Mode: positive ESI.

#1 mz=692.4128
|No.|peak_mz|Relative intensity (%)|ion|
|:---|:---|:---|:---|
|1|184.073|100||
|2|692.418|29|C34H63NO11P+ precursor|
|3|86.097|12|C5H12N+|
|4|125.000|4||
|5|674.397|4||
|6|60.081|2||
|7|104.107|2||
ID: Ion C34H63NO11P+, likely [M+H]+ of C34H62NO11P; structure open. Class: Glycerophospholipids. Confidence 0.89. Elutes at 108 s.

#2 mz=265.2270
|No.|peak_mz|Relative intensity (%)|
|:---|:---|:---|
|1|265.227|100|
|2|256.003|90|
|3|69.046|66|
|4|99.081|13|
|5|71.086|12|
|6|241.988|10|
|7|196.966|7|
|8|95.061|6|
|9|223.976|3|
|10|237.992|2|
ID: Low-mass fragments fit 99.081 C6H11O+, 95.061 C5H7N2+, 71.086 C5H11+, 69.046 C3H5N2+. Elutes at 109 s.

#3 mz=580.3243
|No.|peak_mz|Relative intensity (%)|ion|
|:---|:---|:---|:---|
|1|184.073|100||
|2|580.325|44|C27H51NO10P+ precursor|
|3|86.097|13|C5H12N+|
|4|71.086|6|C5H11+|
|5|104.108|5|C5H14NO+|
|6|125.001|4||
|7|60.082|3||
|8|71.091|3||
ID: A weak lead: PE 22:2;O2, C27H50NO10P, [M+H]+. Confidence 0.87. Elutes at 110 s.

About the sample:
Acquired on: Q Exactive
Material: lipid standard mix
Run type: standard
Method: reverse phase LC, Q Exactive, positive mode
Data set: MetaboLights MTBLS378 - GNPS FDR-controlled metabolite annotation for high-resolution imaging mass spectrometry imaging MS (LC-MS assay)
